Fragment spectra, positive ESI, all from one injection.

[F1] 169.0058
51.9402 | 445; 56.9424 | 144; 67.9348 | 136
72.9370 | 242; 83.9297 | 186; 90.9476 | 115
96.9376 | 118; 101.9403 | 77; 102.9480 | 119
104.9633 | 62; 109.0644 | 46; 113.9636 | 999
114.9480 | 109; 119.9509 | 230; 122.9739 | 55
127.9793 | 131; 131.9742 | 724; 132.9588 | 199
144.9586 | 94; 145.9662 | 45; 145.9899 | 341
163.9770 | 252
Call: Reads as inorganic or metal-containing ion. (p = 0.80). Retention time: 1.1 min.

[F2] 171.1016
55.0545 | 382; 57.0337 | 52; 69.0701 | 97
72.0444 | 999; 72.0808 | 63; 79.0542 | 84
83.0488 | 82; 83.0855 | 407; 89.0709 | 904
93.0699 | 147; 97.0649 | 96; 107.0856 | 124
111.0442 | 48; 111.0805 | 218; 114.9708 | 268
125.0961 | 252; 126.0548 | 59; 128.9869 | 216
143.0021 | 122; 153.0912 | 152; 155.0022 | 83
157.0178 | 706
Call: The ion is C9H15O3+. This scan alone may not settle the call. Much of the strong signal is not assigned to this ion. Retention time: 4.6 min.

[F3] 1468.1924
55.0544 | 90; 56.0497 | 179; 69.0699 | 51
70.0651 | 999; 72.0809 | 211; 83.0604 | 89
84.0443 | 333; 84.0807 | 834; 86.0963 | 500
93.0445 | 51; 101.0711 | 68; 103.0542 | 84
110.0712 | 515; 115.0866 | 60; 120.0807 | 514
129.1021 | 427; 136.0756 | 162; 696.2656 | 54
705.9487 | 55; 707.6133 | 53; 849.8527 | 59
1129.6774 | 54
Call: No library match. Formula: undetermined. Fragments with one fitting formula: 136.0756 C8H10NO+, 129.1021 C6H13N2O+, 120.0807 C8H10N+, 115.0866 C5H11N2O+, 110.0712 C5H8N3+, 103.0542 C8H7+, 101.0711 C4H9N2O+, 93.0445 C5H5N2+, 86.0963 C5H12N+, 84.0807 C5H10N+, 84.0443 C4H6NO+, 83.0604 C4H7N2+, 72.0809 C4H10N+, 70.0651 C4H8N+, 69.0699 C5H9+, 56.0497 C3H6N+, 55.0544 C4H7+. Possible markers: 136.0756 (tyrosine immonium), 120.0807 (phenylalanine immonium), 110.0712 (histidine immonium). Retention time: 6.2 min.

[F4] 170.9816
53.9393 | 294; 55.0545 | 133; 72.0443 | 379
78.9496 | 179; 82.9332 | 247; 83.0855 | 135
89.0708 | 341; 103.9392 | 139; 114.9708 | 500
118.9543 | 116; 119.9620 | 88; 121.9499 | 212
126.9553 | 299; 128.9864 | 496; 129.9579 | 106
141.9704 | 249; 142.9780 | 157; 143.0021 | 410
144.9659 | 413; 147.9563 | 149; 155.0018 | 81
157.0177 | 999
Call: Reads as inorganic or metal-containing ion. (p = 0.80). Retention time: 2.1 min.

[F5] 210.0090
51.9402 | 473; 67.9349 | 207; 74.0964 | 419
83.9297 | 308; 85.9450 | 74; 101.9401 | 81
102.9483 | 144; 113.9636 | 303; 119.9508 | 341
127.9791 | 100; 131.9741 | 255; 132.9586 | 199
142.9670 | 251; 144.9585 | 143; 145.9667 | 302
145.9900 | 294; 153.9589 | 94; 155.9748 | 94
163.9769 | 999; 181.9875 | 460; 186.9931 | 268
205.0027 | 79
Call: Reads as inorganic or metal-containing ion. (p = 0.65). Retention time: 1.1 min.

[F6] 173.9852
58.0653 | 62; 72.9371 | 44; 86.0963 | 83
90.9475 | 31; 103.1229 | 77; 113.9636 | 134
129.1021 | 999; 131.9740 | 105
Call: Reads as iron adduct ion (FeC4H8NO3+). (p = 0.97). Retention time: 2.5 min.

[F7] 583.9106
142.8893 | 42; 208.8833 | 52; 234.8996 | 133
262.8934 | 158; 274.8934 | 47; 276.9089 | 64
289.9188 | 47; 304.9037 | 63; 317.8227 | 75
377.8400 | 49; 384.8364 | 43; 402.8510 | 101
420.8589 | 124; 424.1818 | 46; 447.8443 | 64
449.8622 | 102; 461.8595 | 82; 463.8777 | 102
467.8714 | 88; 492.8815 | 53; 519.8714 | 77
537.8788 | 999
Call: Reads as inorganic or metal-containing ion. (p = 0.65). Retention time: 1.0 min.

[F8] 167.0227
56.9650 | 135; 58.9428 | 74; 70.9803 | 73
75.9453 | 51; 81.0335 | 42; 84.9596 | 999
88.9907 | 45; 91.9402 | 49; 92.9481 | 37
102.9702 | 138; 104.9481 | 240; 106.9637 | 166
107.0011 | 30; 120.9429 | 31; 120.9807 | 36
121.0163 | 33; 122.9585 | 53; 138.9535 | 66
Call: Reads as inorganic or metal-containing ion. (p = 0.80). Retention time: 1.5 min.

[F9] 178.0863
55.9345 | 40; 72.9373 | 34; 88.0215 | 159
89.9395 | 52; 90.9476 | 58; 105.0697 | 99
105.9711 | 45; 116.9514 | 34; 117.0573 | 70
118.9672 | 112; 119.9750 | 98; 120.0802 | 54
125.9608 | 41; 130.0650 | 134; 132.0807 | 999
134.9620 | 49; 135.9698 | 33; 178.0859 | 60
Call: Best ion formula, uncertain: C10H12NO2+. Possibly formed in the source. (p = 0.73). Retention time: 5.5 min.
Peaks: 178.0859: C10H12NO2+ (precursor); 132.0807: C9H10N+ loss of CH2O2; 130.0650: C9H8N+ loss of CH4O2; 120.0802: C8H10N+ loss of C2H2O2; 105.0697: C8H9+ loss of C2H3NO2

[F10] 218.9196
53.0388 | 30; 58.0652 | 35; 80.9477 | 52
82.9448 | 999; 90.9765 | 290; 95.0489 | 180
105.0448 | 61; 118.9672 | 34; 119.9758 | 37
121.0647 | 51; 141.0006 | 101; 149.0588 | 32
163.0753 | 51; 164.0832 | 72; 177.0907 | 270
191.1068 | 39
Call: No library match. Formula: undetermined. Retention time: 1.4 min.

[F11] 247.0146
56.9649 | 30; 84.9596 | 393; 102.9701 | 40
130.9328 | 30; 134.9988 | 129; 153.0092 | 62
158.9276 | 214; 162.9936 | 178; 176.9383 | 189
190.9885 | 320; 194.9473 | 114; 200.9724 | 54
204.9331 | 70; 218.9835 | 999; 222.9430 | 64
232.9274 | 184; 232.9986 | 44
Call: Reads as inorganic or metal-containing ion. (p = 0.80). Retention time: 1.5 min.

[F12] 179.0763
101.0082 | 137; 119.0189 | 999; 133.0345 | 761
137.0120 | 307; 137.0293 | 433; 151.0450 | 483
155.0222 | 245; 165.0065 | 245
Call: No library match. Formula: undetermined. Neutral losses: C2H4 to 151.0450, C3H6 to 137.0293, C2H6O to 133.0345. Retention time: 1.5 min.

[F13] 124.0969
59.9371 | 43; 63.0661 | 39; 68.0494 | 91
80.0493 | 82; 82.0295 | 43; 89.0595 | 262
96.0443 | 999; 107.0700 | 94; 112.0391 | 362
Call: C4H14NO3+; most likely C4H10O3 as [M+NH4]+. No structure assigned. Retention time: 3.3 min.

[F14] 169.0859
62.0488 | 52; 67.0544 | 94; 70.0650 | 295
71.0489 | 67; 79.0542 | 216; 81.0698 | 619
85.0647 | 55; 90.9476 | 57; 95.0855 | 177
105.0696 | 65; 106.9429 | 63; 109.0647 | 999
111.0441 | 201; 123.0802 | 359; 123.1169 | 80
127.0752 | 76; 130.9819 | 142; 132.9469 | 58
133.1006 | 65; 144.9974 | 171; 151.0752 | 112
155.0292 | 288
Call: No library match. Formula: undetermined. Neutral losses: H2O to 151.0752, CH2O2 to 123.0802, C2H4O2 to 109.0647, C2H2O3 to 95.0855. Fragments with one fitting formula: 127.0752 C7H11O2+, 123.0802 C8H11O+, 111.0441 C6H7O2+, 109.0647 C7H9O+, 105.0696 C8H9+, 95.0855 C7H11+, 85.0647 C5H9O+, 81.0698 C6H9+, 79.0542 C6H7+, 71.0489 C4H7O+, 67.0544 C5H7+. Retention time: 4.6 min.

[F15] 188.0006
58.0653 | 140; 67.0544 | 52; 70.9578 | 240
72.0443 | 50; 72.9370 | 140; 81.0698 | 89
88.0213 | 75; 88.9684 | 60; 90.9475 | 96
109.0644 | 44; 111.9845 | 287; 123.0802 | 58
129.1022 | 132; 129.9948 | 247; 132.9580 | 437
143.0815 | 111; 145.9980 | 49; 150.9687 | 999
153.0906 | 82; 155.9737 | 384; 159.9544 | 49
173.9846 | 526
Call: Reads as inorganic or metal-containing ion. (p = 0.80). Retention time: 3.8 min.

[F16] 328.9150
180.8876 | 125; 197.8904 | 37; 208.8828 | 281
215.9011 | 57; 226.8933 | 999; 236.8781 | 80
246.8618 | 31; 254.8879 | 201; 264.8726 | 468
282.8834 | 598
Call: Reads as inorganic or metal-containing ion. (p = 0.80). Retention time: 1.6 min.

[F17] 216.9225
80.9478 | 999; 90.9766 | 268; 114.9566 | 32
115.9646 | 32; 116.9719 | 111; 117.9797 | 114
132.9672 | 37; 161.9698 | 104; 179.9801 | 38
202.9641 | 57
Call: Reads as salt cluster ion (C2H2O4ClNa4+). (p = 0.97). Retention time: 1.2 min.

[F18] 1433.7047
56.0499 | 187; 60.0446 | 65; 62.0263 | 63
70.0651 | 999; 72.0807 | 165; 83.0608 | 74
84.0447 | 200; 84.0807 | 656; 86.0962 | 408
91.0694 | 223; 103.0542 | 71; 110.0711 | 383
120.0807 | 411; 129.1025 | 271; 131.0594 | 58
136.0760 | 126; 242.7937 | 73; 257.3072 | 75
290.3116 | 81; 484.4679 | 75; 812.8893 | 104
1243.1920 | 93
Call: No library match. Formula: undetermined. Fragments with one fitting formula: 136.0760 C8H10NO+, 129.1025 C6H13N2O+, 120.0807 C8H10N+, 110.0711 C5H8N3+, 103.0542 C8H7+, 86.0962 C5H12N+, 84.0807 C5H10N+, 84.0447 C4H6NO+, 83.0608 C4H7N2+, 72.0807 C4H10N+, 70.0651 C4H8N+, 60.0446 C2H6NO+, 56.0499 C3H6N+. Possible markers: 120.0807 (phenylalanine immonium), 110.0711 (histidine immonium), 86.0962 (leucine or isoleucine immonium). Retention time: 6.2 min.

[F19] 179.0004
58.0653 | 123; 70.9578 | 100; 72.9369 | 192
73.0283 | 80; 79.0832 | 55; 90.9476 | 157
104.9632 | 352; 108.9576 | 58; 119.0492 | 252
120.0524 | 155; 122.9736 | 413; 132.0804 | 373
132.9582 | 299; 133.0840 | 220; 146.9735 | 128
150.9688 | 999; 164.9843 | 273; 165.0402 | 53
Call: Reads as inorganic or metal-containing ion. (p = 0.80). Retention time: 3.9 min.

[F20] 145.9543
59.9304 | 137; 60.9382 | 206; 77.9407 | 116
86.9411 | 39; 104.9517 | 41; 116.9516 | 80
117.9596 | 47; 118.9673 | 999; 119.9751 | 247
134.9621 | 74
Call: Reads as inorganic or metal-containing ion. (p = 0.80). Retention time: 1.5 min.

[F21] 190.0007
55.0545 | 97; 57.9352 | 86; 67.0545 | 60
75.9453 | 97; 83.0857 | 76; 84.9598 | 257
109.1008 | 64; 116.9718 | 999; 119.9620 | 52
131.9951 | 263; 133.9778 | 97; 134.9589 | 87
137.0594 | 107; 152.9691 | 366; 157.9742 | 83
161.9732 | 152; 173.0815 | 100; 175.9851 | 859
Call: Reads as inorganic or metal-containing ion. (p = 0.80). Retention time: 5.1 min.

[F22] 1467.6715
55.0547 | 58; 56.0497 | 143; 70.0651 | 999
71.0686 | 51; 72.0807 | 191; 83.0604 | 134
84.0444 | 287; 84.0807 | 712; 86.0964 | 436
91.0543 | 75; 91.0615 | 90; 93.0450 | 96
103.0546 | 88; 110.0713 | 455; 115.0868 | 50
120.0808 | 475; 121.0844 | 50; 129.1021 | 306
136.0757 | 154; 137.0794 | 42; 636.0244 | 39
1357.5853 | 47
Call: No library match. Formula: undetermined. Fragments with one fitting formula: 136.0757 C8H10NO+, 129.1021 C6H13N2O+, 120.0808 C8H10N+, 115.0868 C5H11N2O+, 110.0713 C5H8N3+, 103.0546 C8H7+, 93.0450 C5H5N2+, 91.0543 C7H7+, 86.0964 C5H12N+, 84.0807 C5H10N+, 84.0444 C4H6NO+, 83.0604 C4H7N2+, 72.0807 C4H10N+, 70.0651 C4H8N+, 56.0497 C3H6N+, 55.0547 C4H7+. Possible markers: 136.0757 (tyrosine immonium), 120.0808 (phenylalanine immonium), 110.0713 (histidine immonium). Retention time: 6.2 min.

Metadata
MS platform: Q Exactive
Study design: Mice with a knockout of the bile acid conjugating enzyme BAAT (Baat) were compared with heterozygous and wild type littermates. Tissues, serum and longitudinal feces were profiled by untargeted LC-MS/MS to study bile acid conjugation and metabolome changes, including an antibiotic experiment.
Run type: blank
Project: BAAT knockout mouse metabolome
Repository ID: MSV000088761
